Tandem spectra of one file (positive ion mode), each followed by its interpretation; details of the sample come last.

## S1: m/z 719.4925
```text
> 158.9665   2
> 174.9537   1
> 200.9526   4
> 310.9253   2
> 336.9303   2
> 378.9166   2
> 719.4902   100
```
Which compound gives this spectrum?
Best ion formula, uncertain: C36H72NaO12+. Another ion of the same compound would help confirm this. Retention time: 494 s.

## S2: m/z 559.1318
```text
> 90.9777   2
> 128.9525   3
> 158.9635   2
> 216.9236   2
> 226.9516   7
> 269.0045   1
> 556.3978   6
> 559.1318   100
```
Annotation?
Likely siloxane background ion. A better scan would help confirm this. Estimated probability 0.93. Retention time: 501 s.

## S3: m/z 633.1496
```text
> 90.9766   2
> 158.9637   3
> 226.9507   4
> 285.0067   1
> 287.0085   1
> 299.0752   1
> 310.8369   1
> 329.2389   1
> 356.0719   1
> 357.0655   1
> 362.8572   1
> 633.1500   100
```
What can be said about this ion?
Best ion formula, uncertain: C33H31Cl2N4O3S+. A better scan would help confirm this. Retention time: 533 s.

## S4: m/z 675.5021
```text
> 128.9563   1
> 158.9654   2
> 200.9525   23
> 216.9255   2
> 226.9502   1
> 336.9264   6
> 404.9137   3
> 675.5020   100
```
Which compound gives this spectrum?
Likely inorganic or metal-containing ion. Estimated probability 0.80. Retention time: 541 s.

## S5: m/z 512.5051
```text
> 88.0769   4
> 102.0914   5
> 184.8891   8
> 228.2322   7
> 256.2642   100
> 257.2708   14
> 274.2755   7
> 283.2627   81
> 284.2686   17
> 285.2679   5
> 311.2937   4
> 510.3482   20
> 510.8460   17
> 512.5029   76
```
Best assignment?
The ion is C32H66NO3+. Retention time: 543 s.

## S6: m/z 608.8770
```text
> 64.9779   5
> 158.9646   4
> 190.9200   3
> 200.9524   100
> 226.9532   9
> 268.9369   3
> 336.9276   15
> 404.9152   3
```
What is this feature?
Likely inorganic or metal-containing ion. Estimated probability 0.80. Retention time: 556 s.

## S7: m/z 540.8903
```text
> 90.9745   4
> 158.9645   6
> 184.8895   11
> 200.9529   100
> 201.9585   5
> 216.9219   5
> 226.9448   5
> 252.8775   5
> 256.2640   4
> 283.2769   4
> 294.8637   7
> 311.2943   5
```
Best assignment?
Likely inorganic or metal-containing ion. Estimated probability 0.80. Retention time: 559 s.

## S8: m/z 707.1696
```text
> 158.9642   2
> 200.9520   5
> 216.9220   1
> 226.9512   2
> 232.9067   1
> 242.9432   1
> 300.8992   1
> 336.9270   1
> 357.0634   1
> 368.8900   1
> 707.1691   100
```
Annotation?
Likely siloxane background ion. A better scan would help confirm this. Estimated probability 0.93. Retention time: 562 s.

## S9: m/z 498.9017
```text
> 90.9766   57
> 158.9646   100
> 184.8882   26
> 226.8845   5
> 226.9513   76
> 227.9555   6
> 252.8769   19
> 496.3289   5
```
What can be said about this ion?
Likely salt cluster ion: C7H3O10F6Na6+. Estimated probability 0.96. Retention time: 573 s.

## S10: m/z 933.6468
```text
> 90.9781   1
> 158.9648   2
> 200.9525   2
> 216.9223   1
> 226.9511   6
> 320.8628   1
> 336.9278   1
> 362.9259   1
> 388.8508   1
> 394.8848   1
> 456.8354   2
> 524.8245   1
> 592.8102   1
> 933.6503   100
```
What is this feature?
Best ion formula, uncertain: C48H94NaO15+. Another ion of the same compound would help confirm this. Retention time: 574 s.

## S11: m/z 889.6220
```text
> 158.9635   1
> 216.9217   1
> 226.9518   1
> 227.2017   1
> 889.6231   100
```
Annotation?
Best ion formula, uncertain: C46H90NaO14+. A better scan would help confirm this. Retention time: 577 s.

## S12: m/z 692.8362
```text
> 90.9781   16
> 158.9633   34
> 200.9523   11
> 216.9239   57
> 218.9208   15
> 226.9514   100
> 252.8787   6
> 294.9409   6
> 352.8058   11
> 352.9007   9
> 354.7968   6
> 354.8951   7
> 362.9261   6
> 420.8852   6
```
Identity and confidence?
Likely inorganic or metal-containing ion. Estimated probability 0.80. Retention time: 580 s.

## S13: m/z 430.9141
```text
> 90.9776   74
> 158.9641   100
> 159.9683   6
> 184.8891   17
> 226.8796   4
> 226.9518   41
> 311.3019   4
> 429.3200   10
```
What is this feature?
Likely salt cluster ion: C6H6O12Na7+. Estimated probability 0.84. Retention time: 586 s.

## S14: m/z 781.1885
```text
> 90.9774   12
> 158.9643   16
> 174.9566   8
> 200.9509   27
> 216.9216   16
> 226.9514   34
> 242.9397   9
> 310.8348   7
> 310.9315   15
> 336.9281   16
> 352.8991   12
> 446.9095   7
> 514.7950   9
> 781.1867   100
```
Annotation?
Likely siloxane background ion. A better scan would help confirm this. Estimated probability 0.93. Retention time: 594 s.

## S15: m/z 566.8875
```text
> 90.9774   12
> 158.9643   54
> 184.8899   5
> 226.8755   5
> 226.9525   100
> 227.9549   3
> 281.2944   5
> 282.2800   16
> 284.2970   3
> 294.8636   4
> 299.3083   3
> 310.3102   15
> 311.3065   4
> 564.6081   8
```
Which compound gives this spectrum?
Likely inorganic or metal-containing ion. Estimated probability 0.80. Retention time: 599 s.

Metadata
Source given for the study: Marine Sediment
MS platform: impact
Sample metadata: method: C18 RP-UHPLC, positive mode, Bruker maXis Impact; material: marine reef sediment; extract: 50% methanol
Project: SEED Sediment Samples Dec 2018
Keywords: Marine Sediment, Reef, Soil
